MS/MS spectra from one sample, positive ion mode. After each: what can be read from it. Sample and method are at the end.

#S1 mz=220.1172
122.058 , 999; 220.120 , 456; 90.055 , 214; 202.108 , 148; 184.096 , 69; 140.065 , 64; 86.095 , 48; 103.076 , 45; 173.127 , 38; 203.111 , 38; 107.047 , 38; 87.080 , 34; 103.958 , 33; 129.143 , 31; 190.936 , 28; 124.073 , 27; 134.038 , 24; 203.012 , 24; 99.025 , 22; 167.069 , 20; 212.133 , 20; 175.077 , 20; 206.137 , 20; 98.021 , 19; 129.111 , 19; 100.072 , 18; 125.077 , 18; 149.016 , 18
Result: [M+H]+ of C9H17NO5, probably pantothenic acid, CC(C)(CO)C(O)C(=O)NCCC(=O)O. Likely class: Organooxygen compounds. Retention time: 0.6 min.
Peaks: m/z 90.055 C3H8NO2+ | m/z 103.076 C5H11O2+ from *C(O)C(C)(C)CO | m/z 184.096 C9H14NO3+ (loss of 2 H2O) | m/z 202.108 C9H16NO4+ (loss of H2O) | m/z 220.120 C9H18NO5+ precursor
Structure candidates for C9H17NO5 [M+H]+, most likely first: pantothenic acid, CC(C)(CO)C(O)C(=O)NCCC(=O)O, p=0.86 | not listed, p=0.14

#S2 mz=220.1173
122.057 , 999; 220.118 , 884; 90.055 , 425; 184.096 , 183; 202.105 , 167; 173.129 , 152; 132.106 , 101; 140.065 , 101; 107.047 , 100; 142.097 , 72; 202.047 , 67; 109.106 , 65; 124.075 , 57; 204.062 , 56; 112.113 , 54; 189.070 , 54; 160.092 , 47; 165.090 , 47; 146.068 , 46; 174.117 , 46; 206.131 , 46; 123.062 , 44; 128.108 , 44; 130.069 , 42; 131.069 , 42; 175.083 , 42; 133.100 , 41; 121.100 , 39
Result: Tentatively pantothenic acid, CC(C)(CO)C(O)C(=O)NCCC(=O)O (C9H17NO5, [M+H]+). This scan alone may not settle the call. Retention time: 0.6 min.
Peaks: m/z 90.055 C3H8NO2+ | m/z 112.113 C7H14N+ | m/z 124.075 C7H10NO+ (loss of C2H8O4) | m/z 128.108 C7H14NO+ (loss of C2H4O4) | m/z 184.096 C9H14NO3+ (loss of 2 H2O) | m/z 220.118 C9H18NO5+ precursor
Structure candidates for C9H17NO5 [M+H]+, most likely first: pantothenic acid, CC(C)(CO)C(O)C(=O)NCCC(=O)O, p=0.70 | 3-[(3,5-dihydroxy-3-methylpentanoyl)amino]propanoic acid, CC(O)(CCO)CC(=O)NCCC(=O)O, p=0.03 | not listed, p=0.27

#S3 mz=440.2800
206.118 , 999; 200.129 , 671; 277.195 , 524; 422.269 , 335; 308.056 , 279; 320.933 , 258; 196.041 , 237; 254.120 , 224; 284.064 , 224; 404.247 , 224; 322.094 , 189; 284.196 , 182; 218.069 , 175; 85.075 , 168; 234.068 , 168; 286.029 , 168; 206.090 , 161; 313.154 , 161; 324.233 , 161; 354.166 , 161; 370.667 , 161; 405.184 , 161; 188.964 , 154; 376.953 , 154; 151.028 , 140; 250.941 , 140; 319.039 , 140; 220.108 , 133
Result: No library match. No formula scored well. Precursor loses H2O to 422.269. Retention time: 0.6 min.

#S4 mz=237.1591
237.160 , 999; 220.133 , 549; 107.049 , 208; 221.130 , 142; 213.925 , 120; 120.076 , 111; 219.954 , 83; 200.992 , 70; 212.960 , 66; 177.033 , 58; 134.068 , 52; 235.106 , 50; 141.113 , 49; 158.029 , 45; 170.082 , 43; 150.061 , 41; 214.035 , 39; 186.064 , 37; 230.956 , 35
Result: The ion is C13H21N2O2+. This scan alone may not settle the call. Retention time: 0.6 min.
Peaks: m/z 107.049 C7H7O+ | m/z 220.133 C13H18NO2+ (loss of NH3) | m/z 221.130 C12H17N2O2+ (loss of CH4) | m/z 237.160 C13H21N2O2+ precursor

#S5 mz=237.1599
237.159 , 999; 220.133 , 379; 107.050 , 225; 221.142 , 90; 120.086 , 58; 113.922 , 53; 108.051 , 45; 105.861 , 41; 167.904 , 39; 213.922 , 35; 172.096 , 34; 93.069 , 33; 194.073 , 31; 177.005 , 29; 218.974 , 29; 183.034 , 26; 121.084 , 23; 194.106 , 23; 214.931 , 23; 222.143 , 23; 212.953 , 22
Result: Best ion formula, uncertain: C13H21N2O2+. Retention time: 0.7 min.
Peaks: m/z 93.069 C7H9+ | m/z 107.050 C7H7O+ | m/z 220.133 C13H18NO2+ (loss of NH3) | m/z 237.159 C13H21N2O2+ precursor
Structure candidates for C13H20N2O2 [M+H]+, most likely first: N-(4-aminobutyl)-3-(4-hydroxyphenyl)propanimidic acid, NCCCCNC(=O)CCc1ccc(O)cc1, p=0.07 | NCCCCCNC(=O)Cc1ccc(O)cc1 (in silico), p=0.03 | not listed, p=0.90

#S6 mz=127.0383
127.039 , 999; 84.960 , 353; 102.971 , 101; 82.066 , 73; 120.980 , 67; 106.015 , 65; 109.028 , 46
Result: Best ion formula, uncertain: C6H7O3+. Retention time: 0.7 min.

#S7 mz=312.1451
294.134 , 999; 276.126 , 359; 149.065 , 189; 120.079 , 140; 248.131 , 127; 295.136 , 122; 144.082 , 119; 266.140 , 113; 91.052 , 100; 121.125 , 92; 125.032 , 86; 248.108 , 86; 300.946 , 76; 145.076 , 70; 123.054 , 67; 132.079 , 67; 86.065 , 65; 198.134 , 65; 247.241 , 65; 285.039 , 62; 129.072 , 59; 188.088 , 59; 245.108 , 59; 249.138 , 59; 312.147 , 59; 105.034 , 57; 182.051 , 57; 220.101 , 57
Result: Ion C15H22NO6+, likely [M+H]+ of C15H21NO6; structure open. This scan alone may not settle the call. Retention time: 0.9 min.
Peaks: m/z 105.034 C7H5O+ | m/z 266.140 C14H20NO4+ (loss of CH2O2) | m/z 294.134 C15H20NO5+ (loss of H2O) | m/z 312.147 C15H22NO6+ precursor
Structure candidates for C15H21NO6 [M+H]+, most likely first: CC1OC(O)(CNC(Cc2ccccc2)C(=O)O)C(O)C1O (in silico), p=0.13 | CC1OC(O)C(NC(Cc2ccccc2)C(=O)O)C(O)C1O (in silico), p=0.03 | not listed, p=0.84

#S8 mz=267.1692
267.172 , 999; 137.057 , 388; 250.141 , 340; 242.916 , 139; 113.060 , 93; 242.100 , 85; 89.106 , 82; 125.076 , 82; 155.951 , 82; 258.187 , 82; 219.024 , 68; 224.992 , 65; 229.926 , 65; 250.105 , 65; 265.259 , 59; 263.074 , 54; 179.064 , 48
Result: The ion is C14H23N2O3+. This scan alone may not settle the call. Retention time: 0.9 min.

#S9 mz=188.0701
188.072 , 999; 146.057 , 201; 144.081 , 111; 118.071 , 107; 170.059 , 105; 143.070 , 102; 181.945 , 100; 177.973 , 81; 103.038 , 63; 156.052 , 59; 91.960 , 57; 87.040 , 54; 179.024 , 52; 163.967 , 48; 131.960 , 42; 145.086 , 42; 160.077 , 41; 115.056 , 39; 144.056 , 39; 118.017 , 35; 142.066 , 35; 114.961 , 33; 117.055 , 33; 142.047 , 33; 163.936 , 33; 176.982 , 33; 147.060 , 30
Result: The ion is C11H10NO2+. Retention time: 0.9 min.

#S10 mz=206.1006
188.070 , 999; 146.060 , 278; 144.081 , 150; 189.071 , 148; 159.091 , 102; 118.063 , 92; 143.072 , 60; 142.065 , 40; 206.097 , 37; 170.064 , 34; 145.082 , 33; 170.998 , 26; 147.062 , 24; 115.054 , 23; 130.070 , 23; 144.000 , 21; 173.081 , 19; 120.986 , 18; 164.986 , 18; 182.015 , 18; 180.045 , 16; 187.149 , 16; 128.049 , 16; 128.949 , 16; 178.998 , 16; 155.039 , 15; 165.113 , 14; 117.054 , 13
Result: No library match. No formula scored well. Small ions: 144.081 C10H10N+. Retention time: 0.9 min.

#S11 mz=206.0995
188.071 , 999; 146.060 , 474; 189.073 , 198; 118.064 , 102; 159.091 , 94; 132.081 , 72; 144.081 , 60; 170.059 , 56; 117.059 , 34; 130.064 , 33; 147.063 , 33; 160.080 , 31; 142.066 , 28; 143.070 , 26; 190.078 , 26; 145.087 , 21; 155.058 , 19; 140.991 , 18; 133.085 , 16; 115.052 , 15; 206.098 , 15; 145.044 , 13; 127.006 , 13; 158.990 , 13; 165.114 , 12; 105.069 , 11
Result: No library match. No formula scored well. Small ions: 144.081 C10H10N+, 132.081 C9H10N+. Retention time: 0.9 min.

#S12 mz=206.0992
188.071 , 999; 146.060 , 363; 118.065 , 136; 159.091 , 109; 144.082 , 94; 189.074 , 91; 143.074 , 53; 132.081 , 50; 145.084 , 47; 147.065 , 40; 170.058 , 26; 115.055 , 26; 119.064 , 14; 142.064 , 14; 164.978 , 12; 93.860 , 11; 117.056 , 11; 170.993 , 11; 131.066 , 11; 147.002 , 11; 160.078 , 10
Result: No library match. No formula scored well. Small ions: 144.082 C10H10N+, 118.065 C8H8N+. Retention time: 1.0 min.

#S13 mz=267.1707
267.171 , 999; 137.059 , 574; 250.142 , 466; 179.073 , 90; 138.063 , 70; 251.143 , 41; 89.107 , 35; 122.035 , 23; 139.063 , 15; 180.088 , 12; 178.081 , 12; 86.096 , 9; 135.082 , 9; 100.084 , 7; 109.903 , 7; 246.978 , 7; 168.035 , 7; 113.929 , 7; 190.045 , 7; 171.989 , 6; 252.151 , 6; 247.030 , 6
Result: Ion C14H23N2O3+, likely [M+H]+ of C14H22N2O3; structure open. This scan alone may not settle the call. Retention time: 1.0 min.
Peaks: m/z 89.107 C4H13N2+ | m/z 137.059 C8H9O2+ | m/z 250.142 C14H20NO3+ (loss of NH3) | m/z 267.171 C14H23N2O3+ precursor
Structure candidates for C14H22N2O3 [M+H]+, most likely first: COc1cc(CCC(=O)NCCCCN)ccc1O, p=0.12 | N-(5-aminopentyl)-3-(3,4-dihydroxyphenyl)propanamide, NCCCCCNC(=O)CCc1ccc(O)c(O)c1, p=0.03 | not listed, p=0.85

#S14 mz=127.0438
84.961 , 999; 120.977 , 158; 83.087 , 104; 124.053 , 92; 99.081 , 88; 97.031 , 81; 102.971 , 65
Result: Reads as inorganic or metal-containing ion. Retention time: 1.3 min.

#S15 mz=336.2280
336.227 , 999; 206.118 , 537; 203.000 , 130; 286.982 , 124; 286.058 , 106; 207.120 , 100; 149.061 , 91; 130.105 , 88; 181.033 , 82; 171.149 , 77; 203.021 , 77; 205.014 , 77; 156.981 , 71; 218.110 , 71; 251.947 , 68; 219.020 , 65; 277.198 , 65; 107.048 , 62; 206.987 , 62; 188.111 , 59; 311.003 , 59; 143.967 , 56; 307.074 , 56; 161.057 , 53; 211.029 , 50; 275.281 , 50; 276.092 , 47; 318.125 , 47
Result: The ion is C18H30N3O3+. This scan alone may not settle the call. Retention time: 1.4 min.

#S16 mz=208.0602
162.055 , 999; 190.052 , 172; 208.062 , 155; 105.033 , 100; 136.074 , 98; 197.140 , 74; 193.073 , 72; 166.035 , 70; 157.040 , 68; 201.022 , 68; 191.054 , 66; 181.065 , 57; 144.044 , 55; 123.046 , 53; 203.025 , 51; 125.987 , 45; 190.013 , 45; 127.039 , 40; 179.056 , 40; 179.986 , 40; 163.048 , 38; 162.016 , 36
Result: Ion C10H10NO4+, likely [M+H]+ of C10H9NO4; structure open. Retention time: 1.5 min.
Peaks: m/z 105.033 C7H5O+ | m/z 127.039 C6H7O3+ (loss of C4H3NO) | m/z 144.044 C9H6NO+ (loss of CH2O2 + H2O) | m/z 162.055 C9H8NO2+ (loss of CH2O2) | m/z 208.062 C10H10NO4+ precursor

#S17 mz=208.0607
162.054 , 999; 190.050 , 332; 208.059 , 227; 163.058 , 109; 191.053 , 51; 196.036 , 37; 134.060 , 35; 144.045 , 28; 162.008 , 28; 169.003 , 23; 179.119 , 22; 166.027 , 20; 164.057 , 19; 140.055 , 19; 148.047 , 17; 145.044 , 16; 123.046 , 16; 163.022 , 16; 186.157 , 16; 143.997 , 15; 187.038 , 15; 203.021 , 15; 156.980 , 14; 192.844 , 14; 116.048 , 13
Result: Ion C10H10NO4+, likely [M+H]+ of C10H9NO4; structure open. This scan alone may not settle the call. Retention time: 1.5 min.
Peaks: m/z 162.054 C9H8NO2+ (loss of CH2O2) | m/z 190.050 C10H8NO3+ (loss of H2O) | m/z 208.059 C10H10NO4+ precursor

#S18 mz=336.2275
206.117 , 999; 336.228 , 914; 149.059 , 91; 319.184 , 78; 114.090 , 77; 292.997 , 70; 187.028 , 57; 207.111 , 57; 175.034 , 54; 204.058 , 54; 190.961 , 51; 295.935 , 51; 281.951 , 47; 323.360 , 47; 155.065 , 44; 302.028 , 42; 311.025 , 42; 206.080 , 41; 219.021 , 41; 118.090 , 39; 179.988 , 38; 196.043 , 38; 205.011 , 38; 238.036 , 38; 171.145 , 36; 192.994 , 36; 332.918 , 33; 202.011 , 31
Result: Ion C18H30N3O3+, likely [M+H]+ of C18H29N3O3; structure open. Likely class: Phenols. This scan alone may not settle the call. Retention time: 1.5 min.
Peaks: m/z 114.090 C6H12NO+ | m/z 149.059 C9H9O2+ | m/z 206.080 C11H12NO3+ | m/z 206.117 C12H16NO2+ | m/z 336.228 C18H30N3O3+ precursor
Structure candidates for C18H29N3O3 [M+H]+, most likely first: CC(=O)NCCCCNCCCNC(=O)CCc1ccc(O)cc1 (in silico), p=0.20 | not listed, p=0.80

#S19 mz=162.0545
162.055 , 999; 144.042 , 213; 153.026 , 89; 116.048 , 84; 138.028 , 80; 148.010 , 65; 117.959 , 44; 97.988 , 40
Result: Best ion formula, uncertain: C9H8NO2+. Possibly formed in the source. Retention time: 1.5 min.

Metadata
Sample origin: Homo sapiens
Instrument: impact
Preparation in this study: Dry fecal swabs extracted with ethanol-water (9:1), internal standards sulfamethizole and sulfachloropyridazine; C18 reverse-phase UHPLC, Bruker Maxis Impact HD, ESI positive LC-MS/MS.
Sample metadata: method: C18 reverse phase, ESI positive, Maxis Impact HD; clinical group: healthy; extract: ethanol-water (9:1); time: day 12; material: feces
Study: Malawi Legume Study
